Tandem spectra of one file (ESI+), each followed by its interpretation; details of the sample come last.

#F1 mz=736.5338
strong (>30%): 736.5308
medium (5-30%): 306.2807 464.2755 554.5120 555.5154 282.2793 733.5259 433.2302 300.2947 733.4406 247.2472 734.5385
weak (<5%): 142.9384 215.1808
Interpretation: Tentatively the lipid HexCer 34:2;O3 (C40H75NO9, [M+Na]+). This ion alone may not settle the call. Observed at 492 s.
Fragment ions: 736.5308 C40H75NNaO9+ (precursor); 555.5154 C38H67O2+; 554.5120 C34H68NO4+; 464.2755 C24H41NaO7+•; 306.2807 C20H36NO+; 282.2793 C18H36NO+; 215.1808 C16H23+

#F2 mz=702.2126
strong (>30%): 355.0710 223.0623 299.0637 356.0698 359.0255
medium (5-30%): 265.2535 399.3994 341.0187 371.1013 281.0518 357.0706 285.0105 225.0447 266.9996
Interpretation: Not annotated. Observed at 495 s.

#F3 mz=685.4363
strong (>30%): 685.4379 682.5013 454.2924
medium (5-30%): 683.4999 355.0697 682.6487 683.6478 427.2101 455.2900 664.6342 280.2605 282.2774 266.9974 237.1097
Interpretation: Unknown. Observed at 498 s.

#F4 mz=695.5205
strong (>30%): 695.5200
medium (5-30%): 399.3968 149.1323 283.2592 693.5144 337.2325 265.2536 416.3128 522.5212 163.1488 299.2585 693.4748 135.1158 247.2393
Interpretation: Tentative composition C42H72NaO6+. A better scan would help confirm this. Observed at 499 s.
Fragment ions: 695.5200 C42H72NaO6+ (precursor); 299.2585 C18H35O3+; 265.2536 C18H33O+; 163.1488 C12H19+; 149.1323 C11H17+

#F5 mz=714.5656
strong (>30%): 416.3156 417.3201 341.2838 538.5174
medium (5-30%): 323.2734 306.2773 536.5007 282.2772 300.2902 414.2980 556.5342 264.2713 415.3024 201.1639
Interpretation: C44H76NO6+; most likely C44H75NO6 as [M+H]+. No structure assigned. Observed at 500 s.
Chance of each structure for C44H75NO6 [M+H]+: CCCCCCC(O)CC=CCCCCCCCC(=O)OC1CCC2(C)C(CCC3C2CCC2(C)C(C(C)CCC(=O)NCC(=O)O)CCC32)C1 (in silico), p=15%; CCCCCCC(O)CC=CCCCCCCCC(=O)OC1CC2C(CCC3CCCCC32C)C2CCC(C(C)CCC(=O)NCC(=O)O)C12C (in silico), p=5%; something else, p=80%
Fragment ions: 538.5174 C34H68NO3+; 416.3156 C26H42NO3+; 341.2838 C24H37O+; 323.2734 C24H35+; 300.2902 C18H38NO2+; 201.1639 C15H21+

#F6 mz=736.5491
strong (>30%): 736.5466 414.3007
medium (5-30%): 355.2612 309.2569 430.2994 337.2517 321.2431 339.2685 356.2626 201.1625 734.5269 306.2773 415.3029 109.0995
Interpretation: Tentative composition C44H75NNaO6+. This ion alone may not settle the call. Observed at 500 s.
Fragment ions: 736.5466 C44H75NNaO6+ (precursor); 355.2612 C22H36NaO2+; 339.2685 C24H35O+; 321.2431 C20H33O3+; 306.2773 C18H37NNaO+

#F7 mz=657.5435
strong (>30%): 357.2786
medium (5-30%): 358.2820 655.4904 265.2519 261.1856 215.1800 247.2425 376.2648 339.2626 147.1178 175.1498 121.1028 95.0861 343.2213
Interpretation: C42H73O5+; most likely C42H72O5 as [M+H]+. No structure assigned. A better scan would help confirm this. Observed at 502 s.
Chance of each structure for C42H72O5 [M+H]+: CCCCCCCCC=CCCCCCCCC(=O)OC1CCC2(C)C(CCC3C2CC(O)C2(C)C(C(C)CCC(=O)O)CCC32)C1, p=29%; CCCCCCCCC=CCCCCCCCC(=O)OC1CCC2(C)C(C1)CC(O)C1C2CCC2(C)C(C(C)CCC(=O)O)CCC12 (in silico), p=7%; CCCCCCCCC=CCCCCCCCC(=O)OC1CC2CC(O)CCC2(C)C2CCC3(C)C(C(C)CCC(=O)O)CCC3C12, p=5%; something else, p=59%
Fragment ions: 357.2786 C24H37O2+; 265.2519 C18H33O+; 261.1856 C17H25O2+; 247.2425 C18H31+; 215.1800 C16H23+; 147.1178 C11H15+; 95.0861 C7H11+

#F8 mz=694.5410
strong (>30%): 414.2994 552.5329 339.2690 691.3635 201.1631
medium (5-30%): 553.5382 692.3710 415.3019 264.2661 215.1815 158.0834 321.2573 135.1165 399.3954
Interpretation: Tentative composition C44H72NO5+. Observed at 509 s.
Fragment ions: 414.2994 C26H40NO3+; 339.2690 C24H35O+; 321.2573 C24H33+; 201.1631 C15H21+; 135.1165 C10H15+

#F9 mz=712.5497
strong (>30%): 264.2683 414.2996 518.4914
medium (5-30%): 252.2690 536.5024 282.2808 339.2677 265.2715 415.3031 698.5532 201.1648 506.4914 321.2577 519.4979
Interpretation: Tentative composition C44H74NO6+. Observed at 510 s.
Chance of each structure for C44H73NO6 [M+H]+: CCCCCC=CCC=CCCCCCCCC(=O)OC1CCC2(C)C(CCC3C2CC(O)C2(C)C(C(C)CCC(=O)NCC(=O)O)CCC32)C1, p=40%; something else, p=60%
Fragment ions: 536.5024 C34H66NO3+; 518.4914 C34H64NO2+; 506.4914 C33H64NO2+; 414.2996 C26H40NO3+; 339.2677 C24H35O+; 321.2577 C24H33+; 282.2808 C18H36NO+; 264.2683 C18H34N+; 252.2690 C17H34N+; 201.1648 C15H21+

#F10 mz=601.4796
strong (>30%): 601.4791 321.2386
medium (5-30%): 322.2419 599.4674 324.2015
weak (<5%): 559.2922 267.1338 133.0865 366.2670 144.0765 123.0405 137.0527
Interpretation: Tentative composition C36H66NaO5+. This ion alone may not settle the call. Observed at 514 s.
Fragment ions: 601.4791 C36H66NaO5+ (precursor); 321.2386 C18H34NaO3+

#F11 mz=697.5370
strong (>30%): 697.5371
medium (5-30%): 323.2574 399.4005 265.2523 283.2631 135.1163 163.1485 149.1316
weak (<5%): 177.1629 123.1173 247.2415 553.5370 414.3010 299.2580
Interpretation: C42H74NaO6+; most likely C42H74O6 as [M+Na]+. No structure assigned. Likely class: Steroids and steroid derivatives. A better scan would help confirm this. Observed at 515 s.
Chance of each structure for C42H74O6 [M+Na]+: CCCCCCC(O)CCCCCCCCCCC(=O)OC1CCC2(C)C(CCC3C2CC(O)C2(C)C(C(C)CCC(=O)O)CCC32)C1 (in silico), p=10%; CCCCCCC(O)CCCCCCCCCCC(=O)OC1CCC2(C)C(C1)CC(O)C1C2CCC2(C)C(C(C)CCC(=O)O)CCC12 (in silico), p=3%; something else, p=87%
Fragment ions: 697.5371 C42H74NaO6+ (precursor); 553.5370 C39H69O+; 399.4005 C29H51+; 299.2580 C18H35O3+; 283.2631 C18H35O2+; 265.2523 C18H33O+; 247.2415 C18H31+; 177.1629 C13H21+; 163.1485 C12H19+; 135.1163 C10H15+; 123.1173 C9H15+

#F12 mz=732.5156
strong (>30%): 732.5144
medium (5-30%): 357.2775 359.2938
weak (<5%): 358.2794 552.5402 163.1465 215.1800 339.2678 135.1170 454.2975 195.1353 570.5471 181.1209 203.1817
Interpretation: Tentatively the lipid PS 33:0 (C39H76NO10P, [M+H-H2O]+). A better scan would help confirm this. Observed at 515 s.
Fragment ions: 732.5144 C39H75NO9P+ (precursor); 570.5471 C35H72NO4+; 359.2938 C24H39O2+; 357.2775 C24H37O2+; 215.1800 C16H23+; 135.1170 C10H15+

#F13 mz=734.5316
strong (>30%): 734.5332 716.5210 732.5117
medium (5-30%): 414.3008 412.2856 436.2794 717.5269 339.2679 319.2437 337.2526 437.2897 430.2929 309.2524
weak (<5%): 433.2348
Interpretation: Tentative composition C41H72N3O8+. Observed at 520 s.
Chance of each structure for C41H71N3O8 [M+H]+: CCCCCCCCOC(=O)CCC(C)C1CCC2C3C(OC(=O)CCN)CC4CC(OC(=O)CCN)CCC4(C)C3CC(OC(=O)CCN)C12C, p=28%; something else, p=72%
Fragment ions: 734.5332 C41H72N3O8+ (precursor); 716.5210 C41H70N3O7+ (loss of H2O); 437.2897 C25H41O6+; 436.2794 C23H38N3O5+; 433.2348 C23H33N2O6+; 430.2929 C21H40N3O6+; 414.3008 C26H40NO3+; 412.2856 C26H38NO3+; 339.2679 C24H35O+; 337.2526 C24H33O+; 319.2437 C24H31+; 309.2524 C18H33N2O2+

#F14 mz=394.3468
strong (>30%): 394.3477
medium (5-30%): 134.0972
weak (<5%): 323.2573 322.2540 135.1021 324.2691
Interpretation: [M+H]+ of C28H43N, probably DODPA, CC(C)(C)CC(C)(C)c1ccc(Nc2ccc(C(C)(C)CC(C)(C)C)cc2)cc1. Likely class: Benzene and substituted derivatives. Observed at 522 s.
Chance of each structure for C28H43N [M+H]+: DODPA, CC(C)(C)CC(C)(C)c1ccc(Nc2ccc(C(C)(C)CC(C)(C)C)cc2)cc1, p=71%; CCCCCC(C)(C)c1ccc(Nc2ccc(C(C)(C)CCCCC)cc2)cc1, p=12%; CCC(C)(C)C(C)(C)c1ccc(Nc2ccc(C(C)(C)C(C)(C)CC)cc2)cc1, p=4%; something else, p=13%
Fragment ions: 394.3477 C28H44N+ (precursor); 324.2691 C23H34N+ from *C(C)(C)c1ccc(Nc2ccc(C(C)(C)CC(C)(C)C)cc2)cc1; 322.2540 C23H32N+ from *C(C)(C)c1ccc(Nc2ccc(C(C)(C)CC(C)(C)C)cc2)cc1; 134.0972 C9H12N+

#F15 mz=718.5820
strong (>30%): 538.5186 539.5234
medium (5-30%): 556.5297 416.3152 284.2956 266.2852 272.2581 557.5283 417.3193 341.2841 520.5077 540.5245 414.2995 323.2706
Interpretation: Tentatively the lipid HexCer 34:0;O3 (C40H79NO9, [M+H]+). A better scan would help confirm this. Observed at 525 s.
Fragment ions: 557.5283 C38H69O2+; 556.5297 C34H70NO4+; 538.5186 C34H68NO3+; 520.5077 C34H66NO2+; 341.2841 C24H37O+; 284.2956 C18H38NO+; 272.2581 C16H34NO2+; 266.2852 C18H36N+

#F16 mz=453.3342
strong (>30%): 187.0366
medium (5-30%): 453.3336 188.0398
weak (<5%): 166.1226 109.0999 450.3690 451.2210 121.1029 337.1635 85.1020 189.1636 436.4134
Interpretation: Tentative composition C28H46NaO3+. Observed at 530 s.
Chance of each structure for C28H46O3 [M+Na]+: Cc1c(O)cc2c(c1C=O)OC(C)(CCCC(C)CCCC(C)CCCC(C)C)CC2, p=11%; Cc1cc(O)c(C=O)c2c1OC(C)(CCCC(C)CCCC(C)CCCC(C)C)CC2, p=10%; CC(=O)c1c(O)ccc2c1OC(C)(CCCC(C)CCCC(C)CCCC(C)C)CC2, p=6%; CC(=O)c1cc2c(cc1O)OC(C)(CCCC(C)CCCC(C)CCCC(C)C)CC2, p=4%; something else, p=69%
Fragment ions: 453.3336 C28H46NaO3+ (precursor); 187.0366 C9H8NaO3+

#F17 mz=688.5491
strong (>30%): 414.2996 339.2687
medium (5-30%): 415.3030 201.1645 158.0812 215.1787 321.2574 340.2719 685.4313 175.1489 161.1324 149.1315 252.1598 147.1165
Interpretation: Tentatively CCCCCCCCCCCCCCCC(=O)OC1CCC2(C)C(CCC3C2CC(O)C2(C)C(C(C)CCC(=O)NCC(=O)O)CCC32)C1 or a related isomer (C42H73NO6, [M+H]+). Likely class: Steroids and steroid derivatives. Observed at 532 s.
Chance of each structure for C42H73NO6 [M+H]+: CCCCCCCCCCCCCCCC(=O)OC1CCC2(C)C(CCC3C2CC(O)C2(C)C(C(C)CCC(=O)NCC(=O)O)CCC32)C1, p=38%; CCCCCCCCCCCCCCCC(=O)OC1CC2C(CCC3CC(O)CCC32C)C2CCC(C(C)CCC(=O)NCC(=O)O)C12C (in silico), p=7%; CCCCCCCCCCCCCCCC(=O)OC1CC2CC(O)CCC2(C)C2CCC3(C)C(C(C)CCC(=O)NCC(=O)O)CCC3C12 (in silico), p=3%; something else, p=52%
Fragment ions: 414.2996 C26H40NO3+; 339.2687 C24H35O+; 321.2574 C24H33+; 252.1598 C14H22NO3+; 215.1787 C16H23+; 201.1645 C15H21+; 175.1489 C13H19+; 161.1324 C12H17+; 158.0812 C7H12NO3+; 147.1165 C11H15+

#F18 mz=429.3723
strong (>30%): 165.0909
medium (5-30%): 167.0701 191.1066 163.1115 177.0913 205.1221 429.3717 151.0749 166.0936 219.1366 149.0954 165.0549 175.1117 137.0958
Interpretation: Tentative composition C29H49O2+. Observed at 533 s.
Chance of each structure: Cc1c(C)c2c(c(C)c1O)C=CC(C)(CCCC(C)CCCC(C)CCCC(C)C)O2 as [M+H]+, p=30%; Tocopherylquinone, CC1=C(C)C(=O)C(CCC(C)(O)CCCC(C)CCCC(C)CCCC(C)C)=C(C)C1=O as [M+H-H2O]+, p=7%; something else, p=63%
Fragment ions: 429.3717 C29H49O2+ (precursor); 205.1221 C13H17O2+; 191.1066 C12H15O2+; 177.0913 C11H13O2+; 175.1117 C12H15O+; 165.0909 C10H13O2+; 163.1115 C11H15O+; 151.0749 C9H11O2+; 149.0954 C10H13O+; 137.0958 C9H13O+

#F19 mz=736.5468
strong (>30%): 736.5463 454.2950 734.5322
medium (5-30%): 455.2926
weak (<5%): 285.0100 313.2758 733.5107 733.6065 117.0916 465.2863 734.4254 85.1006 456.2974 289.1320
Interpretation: C44H75NNaO6+; most likely C44H75NO6 as [M+Na]+. No structure assigned. Observed at 536 s.

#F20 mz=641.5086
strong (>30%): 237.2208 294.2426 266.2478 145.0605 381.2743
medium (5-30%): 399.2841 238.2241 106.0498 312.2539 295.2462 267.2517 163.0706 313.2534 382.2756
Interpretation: C36H69N2O7+; most likely C36H68N2O7 as [M+H]+. No structure assigned. Likely class: Carboxylic acids and derivatives. Observed at 541 s.
Chance of each structure for C36H68N2O7 [M+H]+: Topostin D (D640), CCCCCCCCCCCCCC(CC(=O)NCC(=O)NC(CO)C(=O)O)OC(=O)CCCCCCCCCCCC(C)C, p=21%; CC(C)CCCCCCCCCCCC(=O)OC(CCCCCCCCCCC(C)C)CC(=O)NCC(=O)NC(CO)C(=O)O, p=20%; NAGlySer 15:0/16:0, CCCCCCCCCCCCCCC(=O)OC(CCCCCCCC)CCCCCCC(=O)NCC(=O)NC(CO)C(=O)O, p=13%; something else, p=46%
Fragment ions: 399.2841 C21H39N2O5+; 381.2743 C21H37N2O4+; 313.2534 C22H33O+; 312.2539 C18H34NO3+; 294.2426 C18H32NO2+; 266.2478 C17H32NO+; 237.2208 C16H29O+; 163.0706 C5H11N2O4+; 145.0605 C5H9N2O3+; 106.0498 C3H8NO3+

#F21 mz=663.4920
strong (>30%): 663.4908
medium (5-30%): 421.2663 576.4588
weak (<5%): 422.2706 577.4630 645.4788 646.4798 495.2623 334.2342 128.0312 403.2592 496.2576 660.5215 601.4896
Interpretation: Tentatively Topostin D (D640), CCCCCCCCCCCCCC(CC(=O)NCC(=O)NC(CO)C(=O)O)OC(=O)CCCCCCCCCCCC(C)C or a related isomer (C36H68N2O7, [M+Na]+). Likely class: Carboxylic acids and derivatives. Observed at 541 s.
Chance of each structure for C36H68N2O7 [M+Na]+: CC(C)CCCCCCCCCCCC(=O)OC(CCCCCCCCCCC(C)C)CC(=O)NCC(=O)NC(CO)C(=O)O, p=30%; Topostin D (D640), CCCCCCCCCCCCCC(CC(=O)NCC(=O)NC(CO)C(=O)O)OC(=O)CCCCCCCCCCCC(C)C, p=11%; NAGlySer 15:0/16:0, CCCCCCCCCCCCCCC(=O)OC(CCCCCCCC)CCCCCCC(=O)NCC(=O)NC(CO)C(=O)O, p=4%; CC(C)CCCCCCCCCCCC(CC(=O)NCC(=O)NC(CO)C(=O)O)OC(=O)CCCCCCCCCCC(C)C (in silico), p=3%; something else, p=52%
Fragment ions: 663.4908 C36H68N2NaO7+ (precursor); 645.4788 C36H66N2NaO6+ (loss of H2O); 601.4896 C35H66N2NaO4+ (loss of CH2O3); 576.4588 C33H63NNaO5+ (loss of C3H5NO2); 421.2663 C21H38N2NaO5+; 403.2592 C21H36N2NaO4+; 334.2342 C18H33NNaO3+; 128.0312 C3H7NNaO3+

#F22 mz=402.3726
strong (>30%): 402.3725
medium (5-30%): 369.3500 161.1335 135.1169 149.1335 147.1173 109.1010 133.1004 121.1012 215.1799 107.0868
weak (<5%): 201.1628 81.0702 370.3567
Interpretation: Ion formula C27H48NO+; adduct and structure open. Likely class: Steroids and steroid derivatives. Observed at 544 s.
Fragment ions: 402.3725 C27H48NO+ (precursor); 215.1799 C16H23+; 201.1628 C15H21+; 161.1335 C12H17+; 149.1335 C11H17+; 147.1173 C11H15+; 135.1169 C10H15+; 133.1004 C10H13+; 121.1012 C9H13+; 109.1010 C8H13+; 81.0702 C6H9+

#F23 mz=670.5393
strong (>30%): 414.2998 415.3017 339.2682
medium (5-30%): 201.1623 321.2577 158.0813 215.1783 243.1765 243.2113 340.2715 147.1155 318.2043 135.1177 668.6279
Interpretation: Fragments with one fitting formula: 135.1177 C10H15+. Observed at 548 s.

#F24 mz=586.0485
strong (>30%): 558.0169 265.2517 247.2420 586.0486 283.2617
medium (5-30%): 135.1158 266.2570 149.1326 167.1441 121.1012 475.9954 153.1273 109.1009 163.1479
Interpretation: Neutral losses: C2H4 to 558.0169. Fragments with one fitting formula: 167.1441 C11H19O+, 163.1479 C12H19+, 149.1326 C11H17+, 121.1012 C9H13+, 109.1009 C8H13+. Observed at 556 s.

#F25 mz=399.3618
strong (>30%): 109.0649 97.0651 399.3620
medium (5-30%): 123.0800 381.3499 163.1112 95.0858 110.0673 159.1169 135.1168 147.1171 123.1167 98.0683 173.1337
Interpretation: Tentatively campest-4-en-3-one, CC(C)C(C)CCC(C)C1CCC2C3CCC4=CC(=O)CCC4(C)C3CCC12C (C28H46O, [M+H]+). Likely class: Steroids and steroid derivatives. Observed at 557 s.
Chance of each structure for C28H46O [M+H]+: campest-4-en-3-one, CC(C)C(C)CCC(C)C1CCC2C3CCC4=CC(=O)CCC4(C)C3CCC12C, p=69%; CCC(C)CCCC(C)C1CCC2C3CCC4=CC(=O)CCC4(C)C3CCC12C, p=3%; something else, p=28%
Fragment ions: 399.3620 C28H47O+ (precursor); 381.3499 C28H45+ (loss of H2O); 173.1337 C13H17+; 163.1112 C11H15O+; 159.1169 C12H15+; 147.1171 C11H15+; 135.1168 C10H15+; 123.1167 C9H15+; 123.0800 C8H11O+; 109.0649 C7H9O+; 97.0651 C6H9O+; 95.0858 C7H11+

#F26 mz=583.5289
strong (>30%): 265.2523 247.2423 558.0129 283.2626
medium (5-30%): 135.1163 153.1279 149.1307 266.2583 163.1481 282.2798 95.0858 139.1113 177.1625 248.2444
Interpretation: C36H71O5+; most likely C36H70O5 as [M+H]+. No structure assigned. Observed at 558 s.
Chance of each structure for C36H70O5 [M+H]+: 12-(12-hydroxyoctadecanoyloxy)octadecanoic acid, CCCCCCC(O)CCCCCCCCCCC(=O)OC(CCCCCC)CCCCCCCCCCC(=O)O, p=16%; 12-(7-hydroxyoctadecanoyloxy)octadecanoic acid, CCCCCCCCCCCC(O)CCCCCC(=O)OC(CCCCCC)CCCCCCCCCCC(=O)O, p=5%; 8-hydroxyoctadecanoyl 8-hydroxyoctadecanoate, CCCCCCCCCCC(O)CCCCCCC(=O)OC(=O)CCCCCCC(O)CCCCCCCCCC, p=3%; something else, p=76%
Fragment ions: 283.2626 C18H35O2+; 265.2523 C18H33O+; 247.2423 C18H31+; 163.1481 C12H19+; 153.1279 C10H17O+; 139.1113 C9H15O+; 135.1163 C10H15+; 95.0858 C7H11+

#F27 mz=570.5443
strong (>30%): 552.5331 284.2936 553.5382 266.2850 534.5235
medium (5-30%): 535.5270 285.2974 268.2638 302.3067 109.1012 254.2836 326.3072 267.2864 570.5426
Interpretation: Tentatively the lipid Cer 35:0;O3 (C35H71NO4, [M+H]+). Observed at 560 s.
Fragment ions: 570.5426 C35H72NO4+ (precursor); 552.5331 C35H70NO3+ (loss of H2O); 534.5235 C35H68NO2+ (loss of 2 H2O); 326.3072 C20H40NO2+; 302.3067 C18H40NO2+; 284.2936 C18H38NO+; 268.2638 C17H34NO+; 266.2850 C18H36N+; 254.2836 C17H36N+; 109.1012 C8H13+

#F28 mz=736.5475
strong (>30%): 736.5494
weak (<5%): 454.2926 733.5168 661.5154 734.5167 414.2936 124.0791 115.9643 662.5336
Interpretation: C44H75NNaO6+; most likely C44H75NO6 as [M+Na]+. No structure assigned. Observed at 563 s.

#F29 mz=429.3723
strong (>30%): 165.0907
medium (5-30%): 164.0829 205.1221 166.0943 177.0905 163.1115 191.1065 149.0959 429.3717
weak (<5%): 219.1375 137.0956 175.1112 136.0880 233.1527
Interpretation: C29H49O2+; most likely C29H48O2 as [M+H]+. No structure assigned. Likely class: Prenol lipids. Observed at 564 s.
Chance of each structure for C29H48O2 [M+H]+: C=C(C)CCCC(C)CCCC(C)CCCC1(C)CCc2c(C)c(O)c(C)c(C)c2O1, p=30%; C=C(C)C(CCC(C)CCCC(C)C)CCC1(C)CCc2c(C)c(O)c(C)c(C)c2O1, p=3%; something else, p=67%
Fragment ions: 429.3717 C29H49O2+ (precursor); 219.1375 C14H19O2+; 205.1221 C13H17O2+; 191.1065 C12H15O2+; 177.0905 C11H13O2+; 165.0907 C10H13O2+; 164.0829 C10H12O2+•; 163.1115 C11H15O+; 149.0959 C10H13O+; 137.0956 C9H13O+
